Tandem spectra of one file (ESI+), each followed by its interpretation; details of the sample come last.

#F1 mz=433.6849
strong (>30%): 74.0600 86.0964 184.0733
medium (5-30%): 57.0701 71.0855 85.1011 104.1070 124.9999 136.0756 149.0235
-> Fragments with one fitting formula: 136.0756 C8H10NO+, 104.1070 C5H14NO+, 86.0964 C5H12N+, 85.1011 C6H13+, 74.0600 C3H8NO+, 71.0855 C5H11+, 57.0701 C4H9+. Observed at 3.1 min.

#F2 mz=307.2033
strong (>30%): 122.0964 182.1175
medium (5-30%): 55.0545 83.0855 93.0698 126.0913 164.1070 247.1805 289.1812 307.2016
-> Best ion formula, uncertain: C17H27N2O3+. Observed at 5.3 min.
Peaks:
  55.0545: C4H7+
  83.0855: C6H11+
  93.0698: C7H9+
  122.0964: C8H12N+ (C9H15NO3 lost)
  126.0913: C7H12NO+ (C10H15NO2 lost)
  164.1070: C10H14NO+ (C7H13NO2 lost)
  182.1175: C10H16NO2+ (C7H11NO lost)
  247.1805: C15H23N2O+ (C2H4O2 lost)
  307.2016: C17H27N2O3+ (precursor)

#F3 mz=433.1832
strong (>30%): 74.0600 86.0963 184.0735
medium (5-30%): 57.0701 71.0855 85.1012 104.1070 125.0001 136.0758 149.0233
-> Fragments with one fitting formula: 136.0758 C8H10NO+, 104.1070 C5H14NO+, 86.0963 C5H12N+, 85.1012 C6H13+, 74.0600 C3H8NO+, 71.0855 C5H11+, 57.0701 C4H9+. Observed at 3.1 min.

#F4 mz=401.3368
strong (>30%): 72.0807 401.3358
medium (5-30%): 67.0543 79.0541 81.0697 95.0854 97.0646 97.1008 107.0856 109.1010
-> Ion C22H45N2O4+, likely [M+H]+ of C22H44N2O4; structure open. Observed at 5.3 min.
Peaks:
  67.0543: C5H7+
  72.0807: C4H10N+
  79.0541: C6H7+
  81.0697: C6H9+
  95.0854: C7H11+
  97.0646: C6H9O+
  97.1008: C7H13+
  107.0856: C8H11+
  109.1010: C8H13+
  401.3358: C22H45N2O4+ (precursor)

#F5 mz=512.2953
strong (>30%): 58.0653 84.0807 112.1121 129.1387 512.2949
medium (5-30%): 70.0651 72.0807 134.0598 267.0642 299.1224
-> Formula candidates: C25H42N3O8+ 0.38. Fragments with one fitting formula: 129.1387 C7H17N2+, 112.1121 C7H14N+, 84.0807 C5H10N+, 72.0807 C4H10N+, 70.0651 C4H8N+, 58.0653 C3H8N+. Observed at 3.3 min.

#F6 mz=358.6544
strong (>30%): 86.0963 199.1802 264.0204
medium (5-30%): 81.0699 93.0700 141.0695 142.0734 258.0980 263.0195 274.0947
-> Fragments with one fitting formula: 141.0695 C11H9+, 93.0700 C7H9+, 86.0963 C5H12N+, 81.0699 C6H9+. Observed at 4.4 min.

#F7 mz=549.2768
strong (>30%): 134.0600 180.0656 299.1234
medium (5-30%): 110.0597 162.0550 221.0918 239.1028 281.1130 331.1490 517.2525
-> Fragments with one fitting formula: 110.0597 C6H8NO+. Observed at 3.4 min.

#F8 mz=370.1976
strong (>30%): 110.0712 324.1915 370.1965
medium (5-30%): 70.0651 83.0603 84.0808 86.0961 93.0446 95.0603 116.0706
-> Ion C17H28N3O6+, likely [M+H]+ of C17H27N3O6; structure open. Class: Carboxylic acids and derivatives. Observed at 3.4 min.
Peaks:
  70.0651: C4H8N+
  83.0603: C4H7N2+
  84.0808: C5H10N+
  86.0961: C5H12N+
  93.0446: C5H5N2+
  95.0603: C5H7N2+
  110.0712: C5H8N3+
  116.0706: C5H10NO2+
  324.1915: C16H26N3O4+ (CH2O2 lost)
  370.1965: C17H28N3O6+ (precursor)
Possible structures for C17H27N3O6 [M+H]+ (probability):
  O=C(O)CCCCCCCCC(O)C(=O)NC(Cc1cnc[nH]1)C(=O)O (in silico): 9%
  O=C(O)CCCCCCCC(O)CC(=O)NC(Cc1cnc[nH]1)C(=O)O (in silico): 5%
  not listed: 86%

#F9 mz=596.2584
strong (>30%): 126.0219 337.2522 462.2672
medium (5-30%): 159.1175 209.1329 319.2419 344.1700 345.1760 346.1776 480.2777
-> Best ion formula, uncertain: C26H46NO10S2+. Class: Steroids and steroid derivatives. Observed at 4.9 min.
Peaks:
  126.0219: C2H8NO3S+
  159.1175: C12H15+
  209.1329: C16H17+
  319.2419: C24H31+
  337.2522: C24H33O+
  345.1760: C13H29O10+

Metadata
Source: Mus musculus
Mass spectrometer: Q Exactive
Preparation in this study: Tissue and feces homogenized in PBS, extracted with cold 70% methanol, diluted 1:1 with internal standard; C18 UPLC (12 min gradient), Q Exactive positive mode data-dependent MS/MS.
Extract: 70% methanol
Genotype: heterozygous Baat knockout
Material: feces
Project: BAAT knockout mouse metabolome
Keywords: Mouse, bile acid, BAAT
